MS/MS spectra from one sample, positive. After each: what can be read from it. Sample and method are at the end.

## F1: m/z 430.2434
81.0699 / 71 = C6H9+
84.0808 / 53 = C5H10N+ tetrahydropyridinium (piperidine type)
99.0441 / 35
102.0914 / 60 = C5H12NO+
115.0389 / 93 = C5H7O3+ (*C(=O)CCC(=O)OC)
123.1168 / 252 = C9H15+
159.0651 / 190 = C7H11O4+ (*CCOC(=O)CCC(=O)OC)
176.0918 / 46 = C7H14NO4+
216.1230 / 1000 = C10H18NO4+
217.1263 / 70
242.1384 / 41 = C12H20NO4+ (C9H16O4 lost)
261.0419 / 83
389.0887 / 122
430.2434 / 424 = C21H36NO8+ precursor
Annotation: [M+H]+ of C21H35NO8, probably COC(=O)CCC(=O)OCCN1C(C)(C)CC(OC(=O)CCC(=O)OC)CC1(C)C. RT 3.3 min.
Chance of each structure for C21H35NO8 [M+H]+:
  COC(=O)CCC(=O)OCCN1C(C)(C)CC(OC(=O)CCC(=O)OC)CC1(C)C (0.77)
  not listed (0.23)

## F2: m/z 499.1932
123.0439 / 40 = C7H7O2+
151.0389 / 18 = C8H7O3+
163.0388 / 11 = C9H7O3+
165.0543 / 8 = C9H9O3+
167.0702 / 137 = C9H11O3+
177.0544 / 14 = C10H9O3+
181.0494 / 79 = C9H9O4+
182.0531 / 11
185.0420 / 16 = C6H10NaO5+
285.0755 / 11 = C16H13O5+
303.0858 / 23 = C16H15O6+ (C9H17NaO3 lost)
337.1407 / 21 = C19H22NaO4+ (C6H10O5 lost)
347.1123 / 17 = C18H19O7+ (C7H13NaO2 lost)
499.1929 / 1000 = C25H32NaO9+ precursor
Annotation: C25H32NaO9+; most likely C25H32O9 as [M+Na]+. No structure assigned. This scan alone may not settle the call. RT 3.3 min.

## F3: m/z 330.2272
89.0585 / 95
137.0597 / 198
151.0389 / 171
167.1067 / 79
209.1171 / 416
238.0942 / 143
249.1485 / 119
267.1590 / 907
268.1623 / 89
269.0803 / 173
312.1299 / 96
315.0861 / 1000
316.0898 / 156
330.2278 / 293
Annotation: Tentative composition C17H32NO5+. This scan alone may not settle the call. RT 3.4 min.

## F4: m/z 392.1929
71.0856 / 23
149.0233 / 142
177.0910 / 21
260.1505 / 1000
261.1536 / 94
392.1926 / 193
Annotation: Likely magnesium adduct ion: MgC16H33N2O5Cl+. RT 3.3 min.

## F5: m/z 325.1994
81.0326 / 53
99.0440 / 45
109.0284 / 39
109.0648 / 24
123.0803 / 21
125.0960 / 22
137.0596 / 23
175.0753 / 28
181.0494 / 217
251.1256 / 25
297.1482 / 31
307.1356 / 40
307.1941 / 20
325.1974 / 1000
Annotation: Low-mass fragments fit 125.0960 C8H13O+, 123.0803 C8H11O+, 109.0648 C7H9O+, 109.0284 C6H5O2+, 99.0440 C5H7O2+. No confident formula. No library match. RT 3.3 min.

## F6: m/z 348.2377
121.1011 / 35
139.1117 / 36
229.1433 / 1000 = C12H21O4+ (C5H13NO2 lost)
230.1466 / 83
267.1957 / 22
348.2381 / 437 = C17H34NO6+ precursor
Annotation: Tentative composition C17H34NO6+. RT 3.3 min.

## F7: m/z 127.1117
67.0543 / 159 = C5H7+ (C3H8O lost)
69.0699 / 374 = C5H9+ (C3H6O lost)
71.0492 / 181 = C4H7O+ (C4H8 lost)
81.0336 / 63
81.0699 / 183 = C6H9+ (C2H6O lost)
82.0651 / 156
83.0491 / 169 = C5H7O+ (C3H8 lost)
85.0647 / 80 = C5H9O+ (C3H6 lost)
100.0756 / 68
109.0284 / 127
109.0647 / 61
109.1012 / 1000 = C8H13+ (H2O lost)
110.1044 / 78
127.1117 / 153 = C8H15O+ precursor
Annotation: C8H15O+; most likely C8H14O as [M+H]+. No structure assigned. RT 3.3 min.

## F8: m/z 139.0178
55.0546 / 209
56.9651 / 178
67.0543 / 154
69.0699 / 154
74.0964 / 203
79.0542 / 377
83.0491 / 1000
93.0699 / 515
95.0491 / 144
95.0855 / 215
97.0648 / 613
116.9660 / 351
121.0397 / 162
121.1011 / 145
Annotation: Low-mass fragments fit 55.0546 C4H7+. No confident formula. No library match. RT 3.3 min.

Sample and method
Source given for the study: built environment
MS platform: Q Exactive
Surface location: couch_Rarmrest
Material: wood surface swab
Extract: 50% ethanol
Setting: office building
Method: C18 positive ESI Q Exactive Plus
Study: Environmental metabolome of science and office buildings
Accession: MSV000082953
